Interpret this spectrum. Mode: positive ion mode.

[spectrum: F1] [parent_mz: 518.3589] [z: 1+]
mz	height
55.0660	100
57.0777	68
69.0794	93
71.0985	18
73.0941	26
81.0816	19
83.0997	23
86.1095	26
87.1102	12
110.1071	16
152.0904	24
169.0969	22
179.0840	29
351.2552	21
Best ion formula, uncertain: C27H53NO6P+. This ion alone may not settle the call. Much of the strong signal is not assigned to this ion. RT = 150 s

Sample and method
Organism or sample type: Antarctic bacteria
MS platform: Agilent QTOF
Study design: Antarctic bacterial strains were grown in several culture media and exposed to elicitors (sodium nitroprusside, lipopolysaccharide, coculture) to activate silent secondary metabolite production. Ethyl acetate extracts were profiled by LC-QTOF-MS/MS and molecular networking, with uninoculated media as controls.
Medium: IMA
Treatment: lipopolysaccharide (LPS)
Dataset: Genomic and metabolomic analysis of Antarctic bacteria revealed culture and elicitation conditions for the production of antimicrobial compounds
